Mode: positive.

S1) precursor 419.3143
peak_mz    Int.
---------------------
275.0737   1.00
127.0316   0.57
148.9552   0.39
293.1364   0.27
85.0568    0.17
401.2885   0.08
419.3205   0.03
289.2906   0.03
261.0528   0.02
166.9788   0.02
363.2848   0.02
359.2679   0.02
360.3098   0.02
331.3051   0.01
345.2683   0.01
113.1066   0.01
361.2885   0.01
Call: Ion formula C26H43O4+; adduct and structure open. A better scan would help confirm this. Some main peaks are unassigned, so the spectrum may be mixed. RT = 13.9 min

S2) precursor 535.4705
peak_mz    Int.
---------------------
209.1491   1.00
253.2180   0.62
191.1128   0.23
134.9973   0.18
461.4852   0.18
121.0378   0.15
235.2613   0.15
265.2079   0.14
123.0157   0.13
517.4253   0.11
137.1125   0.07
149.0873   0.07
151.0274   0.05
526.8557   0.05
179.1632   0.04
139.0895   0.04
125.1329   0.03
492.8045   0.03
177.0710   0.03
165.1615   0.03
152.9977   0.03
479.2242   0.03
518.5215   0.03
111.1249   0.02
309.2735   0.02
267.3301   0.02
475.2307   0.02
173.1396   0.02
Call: Ion formula C34H63O4+; adduct and structure open. A better scan would help confirm this. RT = 13.7 min

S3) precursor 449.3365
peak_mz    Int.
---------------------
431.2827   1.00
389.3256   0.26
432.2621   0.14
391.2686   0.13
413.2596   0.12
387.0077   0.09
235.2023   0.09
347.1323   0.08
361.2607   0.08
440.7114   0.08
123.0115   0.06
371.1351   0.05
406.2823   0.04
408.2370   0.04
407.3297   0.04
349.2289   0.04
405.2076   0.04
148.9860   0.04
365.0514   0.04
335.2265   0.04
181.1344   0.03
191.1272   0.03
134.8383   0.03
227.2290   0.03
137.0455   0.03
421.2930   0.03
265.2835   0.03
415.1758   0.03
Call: Tentative composition C26H45N2O4+. A better scan would help confirm this. Some main peaks are unassigned, so the spectrum may be mixed. RT = 12.7 min

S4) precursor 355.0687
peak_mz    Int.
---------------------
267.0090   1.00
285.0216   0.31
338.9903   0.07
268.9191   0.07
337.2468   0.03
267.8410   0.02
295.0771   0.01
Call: Likely siloxane background ion. A better scan would help confirm this. RT = 13.8 min

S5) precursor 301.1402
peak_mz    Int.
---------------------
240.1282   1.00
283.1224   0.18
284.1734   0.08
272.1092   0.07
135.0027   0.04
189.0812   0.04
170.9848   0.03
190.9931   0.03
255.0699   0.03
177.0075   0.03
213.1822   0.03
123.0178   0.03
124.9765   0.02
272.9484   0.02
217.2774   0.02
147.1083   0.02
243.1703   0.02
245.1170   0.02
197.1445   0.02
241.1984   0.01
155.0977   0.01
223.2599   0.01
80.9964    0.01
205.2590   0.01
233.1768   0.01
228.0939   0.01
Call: Ion formula C16H22NaO4+; adduct and structure open. A better scan would help confirm this. RT = 13.0 min

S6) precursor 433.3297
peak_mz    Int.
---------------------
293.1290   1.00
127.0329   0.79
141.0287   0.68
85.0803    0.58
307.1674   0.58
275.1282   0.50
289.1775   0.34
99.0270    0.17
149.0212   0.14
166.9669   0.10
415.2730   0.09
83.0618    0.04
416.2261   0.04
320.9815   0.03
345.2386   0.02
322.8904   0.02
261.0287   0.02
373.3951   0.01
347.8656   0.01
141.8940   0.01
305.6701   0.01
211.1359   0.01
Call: Tentative composition C27H45O4+. A better scan would help confirm this. Some main peaks are unassigned, so the spectrum may be mixed. RT = 13.9 min

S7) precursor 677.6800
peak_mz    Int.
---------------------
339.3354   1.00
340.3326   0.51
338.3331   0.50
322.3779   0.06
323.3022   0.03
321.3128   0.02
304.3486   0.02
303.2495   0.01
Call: Tentative composition C44H87N2O2+. The selected precursor is its M+2 isotope peak. RT = 13.8 min

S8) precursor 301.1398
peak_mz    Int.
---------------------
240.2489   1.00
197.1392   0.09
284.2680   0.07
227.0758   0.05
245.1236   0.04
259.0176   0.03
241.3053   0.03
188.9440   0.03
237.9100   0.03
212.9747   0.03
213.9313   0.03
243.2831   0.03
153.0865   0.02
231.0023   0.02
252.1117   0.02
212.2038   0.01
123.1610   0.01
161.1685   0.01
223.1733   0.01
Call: Tentative composition C16H22NaO4+. Another ion of the same compound would help confirm this. RT = 14.0 min

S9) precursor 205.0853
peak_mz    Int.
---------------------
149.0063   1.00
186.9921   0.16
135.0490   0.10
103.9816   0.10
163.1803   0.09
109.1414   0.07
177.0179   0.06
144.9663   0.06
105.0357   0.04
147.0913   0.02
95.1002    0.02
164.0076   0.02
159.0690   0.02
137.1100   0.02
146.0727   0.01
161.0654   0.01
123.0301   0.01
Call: Tentative composition C12H13O3+. A better scan would help confirm this. Some main peaks are unassigned, so the spectrum may be mixed. RT = 14.0 min

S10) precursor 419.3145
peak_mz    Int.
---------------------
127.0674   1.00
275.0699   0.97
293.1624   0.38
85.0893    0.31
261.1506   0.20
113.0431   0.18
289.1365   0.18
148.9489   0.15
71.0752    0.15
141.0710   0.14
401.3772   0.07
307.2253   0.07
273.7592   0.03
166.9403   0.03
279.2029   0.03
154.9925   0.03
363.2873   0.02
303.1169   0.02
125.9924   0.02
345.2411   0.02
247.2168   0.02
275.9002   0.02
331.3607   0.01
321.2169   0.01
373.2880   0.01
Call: Ion formula C26H43O4+; adduct and structure open. A better scan would help confirm this. Some main peaks are unassigned, so the spectrum may be mixed. RT = 13.4 min

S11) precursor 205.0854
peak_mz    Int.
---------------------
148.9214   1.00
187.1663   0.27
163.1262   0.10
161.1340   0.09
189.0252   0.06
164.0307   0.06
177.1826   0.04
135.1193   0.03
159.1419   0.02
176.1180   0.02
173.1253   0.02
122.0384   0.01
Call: Tentative composition C12H13O3+. A better scan would help confirm this. Some main peaks are unassigned, so the spectrum may be mixed. RT = 13.2 min

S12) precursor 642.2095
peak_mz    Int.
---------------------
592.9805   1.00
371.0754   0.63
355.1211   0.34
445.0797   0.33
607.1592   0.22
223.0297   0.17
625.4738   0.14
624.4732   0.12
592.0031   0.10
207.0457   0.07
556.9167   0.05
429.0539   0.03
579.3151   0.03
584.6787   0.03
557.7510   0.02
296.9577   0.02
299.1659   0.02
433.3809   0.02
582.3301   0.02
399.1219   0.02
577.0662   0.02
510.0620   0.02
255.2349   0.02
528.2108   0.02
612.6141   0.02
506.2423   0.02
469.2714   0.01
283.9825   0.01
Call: Likely siloxane background ion. A better scan would help confirm this. RT = 13.2 min

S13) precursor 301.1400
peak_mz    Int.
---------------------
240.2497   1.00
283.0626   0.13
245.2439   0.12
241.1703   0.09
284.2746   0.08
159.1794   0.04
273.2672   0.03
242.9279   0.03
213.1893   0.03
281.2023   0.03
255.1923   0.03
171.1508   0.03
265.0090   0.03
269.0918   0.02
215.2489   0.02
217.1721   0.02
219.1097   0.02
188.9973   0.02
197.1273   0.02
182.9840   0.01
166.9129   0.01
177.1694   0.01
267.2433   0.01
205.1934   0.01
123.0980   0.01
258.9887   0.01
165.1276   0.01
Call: Ion formula C16H22NaO4+; adduct and structure open. Another ion of the same compound would help confirm this. RT = 14.4 min

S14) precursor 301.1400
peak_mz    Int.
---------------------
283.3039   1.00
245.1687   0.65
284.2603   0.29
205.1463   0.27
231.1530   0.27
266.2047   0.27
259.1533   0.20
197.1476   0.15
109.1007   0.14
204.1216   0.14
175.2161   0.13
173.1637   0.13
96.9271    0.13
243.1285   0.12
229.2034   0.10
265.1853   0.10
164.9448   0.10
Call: Tentative composition C16H22NaO4+. Another ion of the same compound would help confirm this. RT = 13.6 min

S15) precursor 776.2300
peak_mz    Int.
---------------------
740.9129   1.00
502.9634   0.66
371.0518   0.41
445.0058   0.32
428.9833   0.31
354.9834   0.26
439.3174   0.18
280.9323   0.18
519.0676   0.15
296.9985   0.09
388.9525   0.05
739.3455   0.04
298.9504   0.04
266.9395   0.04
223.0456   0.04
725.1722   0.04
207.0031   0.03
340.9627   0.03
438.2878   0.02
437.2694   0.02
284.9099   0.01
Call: Likely siloxane background ion. A better scan would help confirm this. RT = 13.9 min

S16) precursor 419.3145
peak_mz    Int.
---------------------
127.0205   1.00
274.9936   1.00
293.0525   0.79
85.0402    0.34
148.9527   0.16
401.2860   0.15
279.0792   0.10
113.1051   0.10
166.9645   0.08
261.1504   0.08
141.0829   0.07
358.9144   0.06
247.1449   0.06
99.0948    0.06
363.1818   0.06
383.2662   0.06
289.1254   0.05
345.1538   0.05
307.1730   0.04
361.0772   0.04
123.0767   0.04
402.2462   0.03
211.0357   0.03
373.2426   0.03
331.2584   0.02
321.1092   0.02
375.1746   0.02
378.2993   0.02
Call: Ion formula C26H43O4+; adduct and structure open. A better scan would help confirm this. Some main peaks are unassigned, so the spectrum may be mixed. RT = 12.9 min

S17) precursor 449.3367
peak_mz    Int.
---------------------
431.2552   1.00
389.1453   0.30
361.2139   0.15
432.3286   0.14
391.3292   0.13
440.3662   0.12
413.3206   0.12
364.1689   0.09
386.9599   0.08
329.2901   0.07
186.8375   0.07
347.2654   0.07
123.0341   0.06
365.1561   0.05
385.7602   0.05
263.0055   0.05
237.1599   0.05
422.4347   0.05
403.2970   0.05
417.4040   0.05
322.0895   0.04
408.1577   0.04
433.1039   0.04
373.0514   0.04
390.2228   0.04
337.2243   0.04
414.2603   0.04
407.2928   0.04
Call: Tentative composition C26H45N2O4+. A better scan would help confirm this. Some main peaks are unassigned, so the spectrum may be mixed. RT = 12.2 min

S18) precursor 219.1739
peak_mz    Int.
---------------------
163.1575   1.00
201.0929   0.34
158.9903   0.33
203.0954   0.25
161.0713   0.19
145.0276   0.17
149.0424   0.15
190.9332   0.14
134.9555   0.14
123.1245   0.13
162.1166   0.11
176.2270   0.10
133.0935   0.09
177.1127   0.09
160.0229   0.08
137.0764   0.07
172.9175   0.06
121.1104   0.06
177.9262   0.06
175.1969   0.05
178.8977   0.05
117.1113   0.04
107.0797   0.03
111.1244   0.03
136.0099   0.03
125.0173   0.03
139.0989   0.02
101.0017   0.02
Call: Tentative composition C15H23O+. A better scan would help confirm this. Some main peaks are unassigned, so the spectrum may be mixed. RT = 12.5 min

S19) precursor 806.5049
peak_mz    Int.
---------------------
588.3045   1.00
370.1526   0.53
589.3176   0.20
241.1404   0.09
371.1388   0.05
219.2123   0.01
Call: C48H69N3NaO6+; most likely C48H69N3O6 as [M+Na]+. No structure assigned. Class: Benzene and substituted derivatives. A better scan would help confirm this. RT = 14.3 min.
Peaks: 589.3176 C37H44NNaO4+• | 370.1526 C21H21N3NaO2+ | 241.1404 C11H22NaO4+
Candidates for C48H69N3O6 [M+Na]+, with the chance of each: Irganox 3114, CC(C)(C)c1cc(Cn2c(=O)n(Cc3cc(C(C)(C)C)c(O)c(C(C)(C)C)c3)c(=O)n(Cc3cc(C(C)(C)C)c(O)c(C(C)(C)C)c3)c2=O)cc(C(C)(C)C)c1O, p=0.30 | other, p=0.70

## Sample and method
Sample origin: Homo sapiens
Mass spectrometer: LTQ Velos ETD
Method: LC-MS/MS lipidomics, positive mode
Clinical group: undiagnosed disease patient or relative
Material: cerebrospinal fluid
Data set: Undiagnosed Disease Network Study Results, CSF lipidomics and metabolomics
Tags: metabolomics, lipidomics, rare disease, cerebrospinal fluid, undiagnosed diseases
Accession: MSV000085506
